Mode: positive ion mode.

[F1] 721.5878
59.0613 5 C2H7N2+
86.0972 15 C5H12N+
91.9304 4
125.0003 11
184.0739 100
185.0773 5
721.5783 4
Call: A weak lead: SM 34:0;O3, C39H81N2O7P, [M+H]+. A better scan would help confirm this. Retention 669 s.

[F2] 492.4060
59.0614 29
60.0817 5 C3H10N+
85.1019 3
88.1130 11 C5H14N+
91.9284 6
91.9349 4
102.1284 100 C6H16N+
103.1318 4
Call: Ion formula probably C30H54NO4+. Retention 661 s.

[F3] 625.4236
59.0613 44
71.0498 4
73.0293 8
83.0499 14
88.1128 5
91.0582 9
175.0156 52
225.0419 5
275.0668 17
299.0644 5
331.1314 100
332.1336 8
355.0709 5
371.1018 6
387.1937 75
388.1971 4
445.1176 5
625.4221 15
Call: Low-mass fragments fit 88.1128 C5H14N+, 73.0293 C3H5O2+, 59.0613 C2H7N2+. Formula: undetermined. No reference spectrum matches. Retention 647 s.

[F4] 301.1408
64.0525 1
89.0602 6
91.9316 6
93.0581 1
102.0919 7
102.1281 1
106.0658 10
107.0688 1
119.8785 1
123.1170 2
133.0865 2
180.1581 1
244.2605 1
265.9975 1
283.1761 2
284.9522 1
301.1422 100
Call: Low-mass fragments fit 102.1281 C6H16N+, 89.0602 C4H9O2+. Commonly read as 89.0602 (polyethylene glycol unit), though other structures fit. Formula: undetermined. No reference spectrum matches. Retention 672 s.

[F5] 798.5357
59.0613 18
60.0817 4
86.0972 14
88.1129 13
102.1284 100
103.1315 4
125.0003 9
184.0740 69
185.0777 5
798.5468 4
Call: Low-mass fragments fit 102.1284 C6H16N+, 88.1129 C5H14N+, 86.0972 C5H12N+, 59.0613 C2H7N2+. Formula: undetermined. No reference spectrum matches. Retention 686 s.

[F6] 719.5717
59.0613 9 C2H7N2+
60.0817 4
86.0972 16 C5H12N+
91.9307 16
125.0004 11
184.0739 100
282.2802 10 C18H36NO+
719.5665 11 precursor
Call: Likely formula C39H79N2O7P ([M+H]+, ion C39H80N2O7P+). Retention 651 s.

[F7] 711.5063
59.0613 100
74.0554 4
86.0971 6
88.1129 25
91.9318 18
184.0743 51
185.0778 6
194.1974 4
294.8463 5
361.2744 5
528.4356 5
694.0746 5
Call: Low-mass fragments fit 88.1129 C5H14N+, 86.0971 C5H12N+, 59.0613 C2H7N2+. Formula: undetermined. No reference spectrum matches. Retention 654 s.

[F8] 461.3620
57.0709 27 C4H9+
59.0613 100
71.0864 29 C5H11+
85.1020 32 C6H13+
149.0236 26 C8H5O3+
341.3068 13 C21H41O3+
Call: Ion formula C29H49O4+; adduct and structure open. Retention 683 s.

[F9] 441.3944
55.0552 4
57.0708 22 C4H9+
58.0660 9
59.0613 100
71.0865 25 C5H11+
83.0500 5 C5H7O+
85.1020 11 C6H13+
88.1129 10
91.9271 4
91.9333 13
101.0604 21 C5H9O2+
111.0447 18 C6H7O2+
129.0551 20 C6H9O3+
147.0656 17 C6H11O4+
184.2070 7
241.1811 3
311.2593 4
Call: Likely formula C27H52O4 ([M+H]+, ion C27H53O4+). Likely class: Fatty Acyls. Retention 660 s.
Chance of each structure for C27H52O4 [M+H]+: CCCCCCCCCCCCCOC(=O)CCCCC(=O)OCCCCCCCC (in silico): 0.14; not listed: 0.86

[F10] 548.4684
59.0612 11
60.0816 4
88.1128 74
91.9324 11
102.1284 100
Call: Low-mass fragments fit 102.1284 C6H16N+, 88.1128 C5H14N+, 59.0612 C2H7N2+. Formula: undetermined. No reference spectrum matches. Retention 651 s.

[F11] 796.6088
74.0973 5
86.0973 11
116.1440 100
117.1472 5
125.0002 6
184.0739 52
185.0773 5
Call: Low-mass fragments fit 116.1440 C7H18N+, 86.0973 C5H12N+, 74.0973 C4H12N+. Formula: undetermined. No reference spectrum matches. Retention 671 s.

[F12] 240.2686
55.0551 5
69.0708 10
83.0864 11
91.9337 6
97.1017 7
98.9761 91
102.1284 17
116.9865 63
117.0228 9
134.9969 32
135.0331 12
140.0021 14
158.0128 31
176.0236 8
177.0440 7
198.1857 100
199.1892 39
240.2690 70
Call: Low-mass fragments fit 102.1284 C6H16N+, 97.1017 C7H13+, 83.0864 C6H11+, 69.0708 C5H9+, 55.0551 C4H7+. Formula: undetermined. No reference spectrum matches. Retention 691 s.

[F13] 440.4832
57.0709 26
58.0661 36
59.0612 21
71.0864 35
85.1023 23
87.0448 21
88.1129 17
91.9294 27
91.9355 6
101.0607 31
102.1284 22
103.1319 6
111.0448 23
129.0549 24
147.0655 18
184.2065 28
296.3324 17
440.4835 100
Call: Low-mass fragments fit 102.1284 C6H16N+, 88.1129 C5H14N+, 87.0448 C4H7O2+, 85.1023 C6H13+, 71.0864 C5H11+, 59.0612 C2H7N2+, 58.0661 C3H8N+, 57.0709 C4H9+. Formula: undetermined. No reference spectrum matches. Retention 657 s.

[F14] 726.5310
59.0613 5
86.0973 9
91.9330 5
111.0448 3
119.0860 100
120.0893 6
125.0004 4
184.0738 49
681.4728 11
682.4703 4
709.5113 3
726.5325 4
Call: Mass differences fit C2H7N to 681.4728. Low-mass fragments fit 86.0973 C5H12N+. Formula: undetermined. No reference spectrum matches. Retention 678 s.

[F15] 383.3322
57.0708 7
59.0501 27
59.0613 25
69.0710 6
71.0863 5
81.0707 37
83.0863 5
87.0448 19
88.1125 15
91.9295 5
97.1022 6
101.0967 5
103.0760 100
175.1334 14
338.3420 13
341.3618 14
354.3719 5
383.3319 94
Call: Ion formula probably C27H43O+. A better scan would help confirm this. Much of the strong signal is not assigned to this ion. Retention 654 s.

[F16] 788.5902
67.0550 3
86.0972 15 C5H12N+
91.9285 5
125.0004 7
184.0739 100
185.0774 4
647.5032 7 C36H72O7P+
730.5413 12 C40H77NO8P+ loss of C2H6N2
Call: Ion formula probably C42H83N3O8P+. Retention 670 s.

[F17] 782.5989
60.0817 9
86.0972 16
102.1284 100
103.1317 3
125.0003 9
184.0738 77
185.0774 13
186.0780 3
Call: Low-mass fragments fit 102.1284 C6H16N+, 86.0972 C5H12N+, 60.0817 C3H10N+. Formula: undetermined. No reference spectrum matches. Retention 668 s.

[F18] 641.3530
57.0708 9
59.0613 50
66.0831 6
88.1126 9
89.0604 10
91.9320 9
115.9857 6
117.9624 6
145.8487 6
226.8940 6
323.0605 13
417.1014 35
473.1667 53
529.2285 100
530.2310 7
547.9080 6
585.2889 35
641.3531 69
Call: Low-mass fragments fit 89.0604 C4H9O2+, 88.1126 C5H14N+, 59.0613 C2H7N2+, 57.0708 C4H9+. Formula: undetermined. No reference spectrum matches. Retention 687 s.

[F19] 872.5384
86.0972 26 C5H12N+
91.9276 8
91.9340 9
125.0003 10
184.0738 100
872.5363 18 precursor
Call: Ion formula probably C47H80NNaO10P+. This ion alone may not settle the call. Retention 648 s.

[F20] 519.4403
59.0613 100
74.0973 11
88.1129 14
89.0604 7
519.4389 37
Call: Ion formula C31H60NaO4+; adduct and structure open. This ion alone may not settle the call. Much of the strong signal is not assigned to this ion. Retention 657 s.

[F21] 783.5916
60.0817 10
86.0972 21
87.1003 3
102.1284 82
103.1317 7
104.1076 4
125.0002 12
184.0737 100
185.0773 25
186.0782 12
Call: Low-mass fragments fit 102.1284 C6H16N+, 86.0972 C5H12N+, 60.0817 C3H10N+. Formula: undetermined. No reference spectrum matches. Retention 677 s.

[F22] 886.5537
86.0972 23 C5H12N+
125.0003 10
184.0738 100
185.0769 4
198.0900 7
828.5080 4
886.5549 9 precursor
Call: Ion formula probably C48H82NNaO10P+. This ion alone may not settle the call. Retention 668 s.

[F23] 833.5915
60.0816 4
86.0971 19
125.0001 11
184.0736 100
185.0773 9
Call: Probably PC 40:7, C48H82NO8P, as [M+H]+. What was isolated is the M+1 isotope of that ion. Retention 673 s.

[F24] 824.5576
60.0817 4
86.0972 18 C5H12N+
125.0002 10
184.0738 100
185.0772 3
824.5582 12 precursor
Call: A weak lead: PC 36:2, C44H84NO8P, [M+K]+. This ion alone may not settle the call. Retention 655 s.

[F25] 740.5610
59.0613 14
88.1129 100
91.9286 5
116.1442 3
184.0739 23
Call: Low-mass fragments fit 88.1129 C5H14N+, 59.0613 C2H7N2+. Formula: undetermined. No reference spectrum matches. Retention 644 s.

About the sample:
Acquired on: Q-Exactive
Study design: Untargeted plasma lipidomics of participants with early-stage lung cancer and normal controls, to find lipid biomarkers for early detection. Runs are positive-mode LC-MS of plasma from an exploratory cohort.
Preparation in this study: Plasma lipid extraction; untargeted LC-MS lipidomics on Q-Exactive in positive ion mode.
Sample: run type: pooled QC
Project: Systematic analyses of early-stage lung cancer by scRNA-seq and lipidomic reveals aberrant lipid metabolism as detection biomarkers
